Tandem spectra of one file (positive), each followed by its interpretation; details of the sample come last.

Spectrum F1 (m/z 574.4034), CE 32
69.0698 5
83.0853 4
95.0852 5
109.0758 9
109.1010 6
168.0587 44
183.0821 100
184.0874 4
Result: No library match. No formula scored well. Low-mass fragments fit 109.1010 C8H13+, 109.0758 C6H9N2+, 95.0852 C7H11+, 69.0698 C5H9+. Eluted at 361 s.

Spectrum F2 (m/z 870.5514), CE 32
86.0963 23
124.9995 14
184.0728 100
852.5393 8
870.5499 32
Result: Tentative composition C46H81NO12P+. Class: Glycerophospholipids. (p = 0.76). Eluted at 357 s.
Annotated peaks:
- m/z 86.0963 C5H12N+
- m/z 124.9995 C2H6O4P+
- m/z 184.0728 C5H15NO4P+
- m/z 852.5393 C46H79NO11P+ (H2O lost)
- m/z 870.5499 C46H81NO12P+ (precursor)
Ranked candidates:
- 15% CCCCCC(O)C=CC1C(=O)CC(O)C1CCCCCCC(=O)OC(COC(=O)CCCCCCCCc1oc(CCC)c(C)c1C)COP(=O)(O)OCC[N+](C)(C)C as [M+H]+
- 8% CCCCCC(O)C=CC1C(=O)CC(O)C1CCCCCCC(=O)OCC(COP(=O)(O)OCC[N+](C)(C)C)OC(=O)CCCCCCCCc1oc(CCC)c(C)c1C as [M+H]+
- 3% CCC=CCC(C=CC1C2CC(OO2)C1CC=CCCCC(=O)OC(COC(=O)CCCCCCCC=CCCCCCCCC)COP(=O)([O-])OCC[N+](C)(C)C)OO as [M+H]+
- 74% something else

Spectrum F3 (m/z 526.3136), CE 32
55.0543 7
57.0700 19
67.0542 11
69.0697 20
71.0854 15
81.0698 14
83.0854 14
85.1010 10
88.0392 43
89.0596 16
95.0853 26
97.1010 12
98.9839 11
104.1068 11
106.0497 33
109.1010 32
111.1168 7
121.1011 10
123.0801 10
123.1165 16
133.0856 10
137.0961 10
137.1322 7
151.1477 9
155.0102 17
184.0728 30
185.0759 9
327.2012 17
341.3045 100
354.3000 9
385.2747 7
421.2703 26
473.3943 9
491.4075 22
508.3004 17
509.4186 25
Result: Likely the lipid LPS 18:0 (C24H48NO9P, [M+H]+). (p = 0.79) The spectrum may be mixed. Eluted at 358 s.
Annotated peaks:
- m/z 55.0543 C4H7+
- m/z 57.0700 C4H9+
- m/z 67.0542 C5H7+
- m/z 69.0697 C5H9+
- m/z 71.0854 C5H11+
- m/z 81.0698 C6H9+
- m/z 83.0854 C6H11+
- m/z 85.1010 C6H13+
- m/z 88.0392 C3H6NO2+
- m/z 89.0596 C4H9O2+
- m/z 95.0853 C7H11+
- m/z 97.1010 C7H13+
- m/z 98.9839 H4O4P+
- m/z 104.1068 C5H14NO+
- m/z 106.0497 C3H8NO3+
- m/z 109.1010 C8H13+
- m/z 111.1168 C8H15+
- m/z 133.0856 C6H13O3+
- m/z 137.0961 C9H13O+
- m/z 137.1322 C10H17+
- m/z 151.1477 C11H19+
- m/z 155.0102 C3H8O5P+
- m/z 184.0728 C5H15NO4P+
- m/z 341.3045 C21H41O3+
- m/z 354.3000 C21H40NO3+
- m/z 421.2703 C21H42O6P+
- m/z 508.3004 C24H47NO8P+ (H2O lost)

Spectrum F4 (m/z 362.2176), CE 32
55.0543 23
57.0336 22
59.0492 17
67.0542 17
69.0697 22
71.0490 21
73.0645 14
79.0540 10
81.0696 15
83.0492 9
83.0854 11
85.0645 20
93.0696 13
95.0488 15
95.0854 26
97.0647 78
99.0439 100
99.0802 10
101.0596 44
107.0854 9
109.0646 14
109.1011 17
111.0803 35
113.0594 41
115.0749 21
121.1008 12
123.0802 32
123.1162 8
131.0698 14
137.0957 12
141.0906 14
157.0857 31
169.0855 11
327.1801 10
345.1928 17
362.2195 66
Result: Ion C17H32NO7+, likely [M+NH4]+ of C17H28O7; structure open. This scan alone may not settle the call. (p = 0.75). Eluted at 356 s.
Annotated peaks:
- m/z 55.0543 C4H7+
- m/z 57.0336 C3H5O+
- m/z 59.0492 C3H7O+
- m/z 67.0542 C5H7+
- m/z 69.0697 C5H9+
- m/z 71.0490 C4H7O+
- m/z 73.0645 C4H9O+
- m/z 79.0540 C6H7+
- m/z 81.0696 C6H9+
- m/z 83.0492 C5H7O+
- m/z 83.0854 C6H11+
- m/z 85.0645 C5H9O+
- m/z 93.0696 C7H9+
- m/z 95.0488 C6H7O+
- m/z 95.0854 C7H11+
- m/z 97.0647 C6H9O+
- m/z 99.0439 C5H7O2+
- m/z 99.0802 C6H11O+
- m/z 101.0596 C5H9O2+
- m/z 107.0854 C8H11+
- m/z 109.0646 C7H9O+
- m/z 109.1011 C8H13+
- m/z 111.0803 C7H11O+
- m/z 113.0594 C6H9O2+
- m/z 115.0749 C6H11O2+
- m/z 131.0698 C6H11O3+
- m/z 137.0957 C9H13O+
- m/z 141.0906 C8H13O2+
- m/z 157.0857 C8H13O3+
- m/z 169.0855 C9H13O3+
- m/z 327.1801 C17H27O6+ (H2O + NH3 lost)
- m/z 362.2195 C17H32NO7+ (precursor)

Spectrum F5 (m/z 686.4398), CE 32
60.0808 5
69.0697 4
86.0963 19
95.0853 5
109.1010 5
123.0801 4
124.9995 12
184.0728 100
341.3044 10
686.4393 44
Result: Tentative composition C36H65NO9P+. Class: Glycerophospholipids. (p = 0.63). Eluted at 360 s.
Annotated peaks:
- m/z 60.0808 C3H10N+
- m/z 69.0697 C5H9+
- m/z 86.0963 C5H12N+
- m/z 95.0853 C7H11+
- m/z 109.1010 C8H13+
- m/z 124.9995 C2H6O4P+
- m/z 184.0728 C5H15NO4P+
- m/z 341.3044 C21H41O3+
- m/z 686.4393 C36H65NO9P+ (precursor)

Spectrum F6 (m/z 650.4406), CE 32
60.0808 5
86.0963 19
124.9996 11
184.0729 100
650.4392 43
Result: Likely the lipid PC 25:1;O (C33H65NO9P, [M]+). (p = 0.70). Eluted at 359 s.
Annotated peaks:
- m/z 60.0808 C3H10N+
- m/z 86.0963 C5H12N+
- m/z 124.9996 C2H6O4P+
- m/z 184.0729 C5H15NO4P+
- m/z 650.4392 C33H65NO9P+ (precursor)

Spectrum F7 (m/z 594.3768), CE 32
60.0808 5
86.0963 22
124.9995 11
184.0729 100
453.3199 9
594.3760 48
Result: Likely the lipid PC 21:1;O (C29H57NO9P, [M]+). (p = 0.83). Eluted at 349 s.
Annotated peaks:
- m/z 60.0808 C3H10N+
- m/z 86.0963 C5H12N+
- m/z 124.9995 C2H6O4P+
- m/z 184.0729 C5H15NO4P+
- m/z 453.3199 C26H45O6+
- m/z 594.3760 C29H57NO9P+ (precursor)

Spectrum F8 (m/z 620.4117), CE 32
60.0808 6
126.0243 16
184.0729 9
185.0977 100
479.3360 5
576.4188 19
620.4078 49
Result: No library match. No formula scored well. Losses from the precursor: CO2 to 576.4188. Low-mass fragments fit 60.0808 C3H10N+. Eluted at 354 s.

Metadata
Species: Mus musculus
Instrument: Thermo Q Exactive HF hybrid Orbitrap
Sample: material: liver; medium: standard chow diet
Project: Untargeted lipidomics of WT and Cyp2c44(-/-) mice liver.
